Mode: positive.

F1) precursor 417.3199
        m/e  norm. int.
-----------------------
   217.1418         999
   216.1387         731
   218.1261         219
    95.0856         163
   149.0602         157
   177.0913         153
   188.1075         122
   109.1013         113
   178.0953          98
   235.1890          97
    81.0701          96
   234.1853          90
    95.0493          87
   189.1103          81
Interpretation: The ion is C26H42NO3+. The selected precursor is its M+1 isotope peak. Confidence 0.95. RT 11.4 min.

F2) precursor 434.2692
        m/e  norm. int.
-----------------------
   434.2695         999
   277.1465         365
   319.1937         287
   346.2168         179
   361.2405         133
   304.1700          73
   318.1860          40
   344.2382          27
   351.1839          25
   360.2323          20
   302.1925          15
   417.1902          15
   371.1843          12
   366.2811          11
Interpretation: Tentative composition C28H36NO3+. Confidence 0.88. RT 8.6 min.
Peaks: 277.1465 = C19H19NO+•; 304.1700 = C21H22NO+; 318.1860 = C22H24NO+; 319.1937 = C22H25NO+•; 344.2382 = C25H30N+ loss of C3H6O3; 346.2168 = C24H28NO+ loss of C4H8O2; 360.2323 = C25H30NO+ loss of C3H6O2; 361.2405 = C25H31NO+•; 434.2695 = C28H36NO3+ precursor

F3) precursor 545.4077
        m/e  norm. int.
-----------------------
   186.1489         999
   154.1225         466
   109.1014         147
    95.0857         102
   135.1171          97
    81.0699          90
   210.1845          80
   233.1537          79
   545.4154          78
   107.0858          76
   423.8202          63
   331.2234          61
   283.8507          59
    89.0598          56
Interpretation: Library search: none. No formula scored well. By mass alone: 154.1225 C9H16NO+, 135.1171 C10H15+, 109.1014 C8H13+, 107.0858 C8H11+, 95.0857 C7H11+, 89.0598 C4H9O2+, 81.0699 C6H9+. RT 11.2 min.

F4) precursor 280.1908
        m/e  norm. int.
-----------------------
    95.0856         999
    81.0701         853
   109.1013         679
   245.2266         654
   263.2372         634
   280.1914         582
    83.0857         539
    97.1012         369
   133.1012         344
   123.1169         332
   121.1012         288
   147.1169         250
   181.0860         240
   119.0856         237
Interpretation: Tentative composition C16H26NO3+. Confidence 0.61. RT 10.2 min.
Peaks: 81.0701 = C6H9+; 83.0857 = C6H11+; 95.0856 = C7H11+; 97.1012 = C7H13+; 109.1013 = C8H13+; 119.0856 = C9H11+; 121.1012 = C9H13+; 123.1169 = C9H15+; 133.1012 = C10H13+; 147.1169 = C11H15+; 181.0860 = C10H13O3+ loss of C6H13N; 280.1914 = C16H26NO3+ precursor

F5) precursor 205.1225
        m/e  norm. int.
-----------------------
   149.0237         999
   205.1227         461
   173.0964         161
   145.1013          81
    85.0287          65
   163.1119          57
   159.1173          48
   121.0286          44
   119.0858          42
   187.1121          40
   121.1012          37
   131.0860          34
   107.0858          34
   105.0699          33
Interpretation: The ion is C13H17O2+. Possibly formed in the source. Much of the strong signal is not assigned to this ion. RT 7.9 min.

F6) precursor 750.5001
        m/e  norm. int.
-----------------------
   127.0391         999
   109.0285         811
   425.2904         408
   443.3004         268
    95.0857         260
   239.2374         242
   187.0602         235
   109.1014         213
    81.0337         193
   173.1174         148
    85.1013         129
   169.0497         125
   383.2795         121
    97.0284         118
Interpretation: Tentative composition C38H72NO13+. Confidence 0.83. RT 11.4 min.
Peaks: 81.0337 = C5H5O+; 85.1013 = C6H13+; 95.0857 = C7H11+; 97.0284 = C5H5O2+; 109.0285 = C6H5O2+; 109.1014 = C8H13+; 127.0391 = C6H7O3+; 169.0497 = C8H9O4+; 173.1174 = C9H17O3+; 187.0602 = C8H11O5+; 239.2374 = C16H31O+; 383.2795 = C22H39O5+; 425.2904 = C24H41O6+; 443.3004 = C24H43O7+

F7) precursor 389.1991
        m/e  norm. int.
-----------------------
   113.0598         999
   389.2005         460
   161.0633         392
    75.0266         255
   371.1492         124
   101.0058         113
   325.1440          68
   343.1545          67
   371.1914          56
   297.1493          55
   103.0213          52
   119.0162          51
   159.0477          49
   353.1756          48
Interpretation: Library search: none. Ranked ion formulas (unconfirmed): C19H33O6S+, score 0.11. By mass alone: 113.0598 C6H9O2+. RT 6.0 min.

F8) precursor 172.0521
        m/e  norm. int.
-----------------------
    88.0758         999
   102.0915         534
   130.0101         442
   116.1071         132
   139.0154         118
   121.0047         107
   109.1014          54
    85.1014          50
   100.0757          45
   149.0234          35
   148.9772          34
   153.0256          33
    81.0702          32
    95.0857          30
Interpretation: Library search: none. No formula scored well. RT 9.0 min.

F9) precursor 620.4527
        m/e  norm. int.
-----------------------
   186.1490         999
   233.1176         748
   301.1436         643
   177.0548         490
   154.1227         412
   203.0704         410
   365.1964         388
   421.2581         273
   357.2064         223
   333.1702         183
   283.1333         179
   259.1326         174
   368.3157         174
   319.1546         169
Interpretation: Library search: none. Ranked ion formulas (unconfirmed): C36H62NO7+, score 0.88. Under C36H62NO7+: fragments: 421.2581 C24H37O6+, 368.3157 C22H42NO3+, 365.1964 C20H29O6+, 333.1702 C19H25O5+, 319.1546 C18H23O5+, 301.1436 C18H21O4+, 283.1333 C18H19O3+, 259.1326 C16H19O3+, 233.1176 C14H17O3+, 203.0704 C12H11O3+, 186.1490 C10H20NO2+, 177.0548 C10H9O3+, 154.1227 C9H16NO+. RT 11.7 min.

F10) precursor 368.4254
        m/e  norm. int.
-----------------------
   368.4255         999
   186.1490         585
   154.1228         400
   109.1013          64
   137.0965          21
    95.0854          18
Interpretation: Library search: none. No formula scored well. By mass alone: 154.1228 C9H16NO+, 109.1013 C8H13+. RT 12.4 min.

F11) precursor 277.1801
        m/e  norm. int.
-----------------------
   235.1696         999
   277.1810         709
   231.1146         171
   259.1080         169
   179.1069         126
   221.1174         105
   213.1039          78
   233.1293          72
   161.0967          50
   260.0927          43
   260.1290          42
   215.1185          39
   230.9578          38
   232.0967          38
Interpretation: Ion C17H25O3+, likely [M+H]+ of C17H24O3; structure open. Confidence 0.84. RT 1.8 min.
Peaks: 161.0967 = C11H13O+; 179.1069 = C11H15O2+ loss of C6H10O; 221.1174 = C13H17O3+ loss of C4H8; 235.1696 = C15H23O2+ loss of C2H2O; 277.1810 = C17H25O3+ precursor

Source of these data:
Source given for the study: environmental samples
MS platform: Q Exactive
Extract: solid phase extraction (PPL), methanol
Material: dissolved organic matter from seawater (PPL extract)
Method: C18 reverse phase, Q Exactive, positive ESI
Study: Lab ETNP 2017 and 2018
Tags: DOM, marine metabolomes
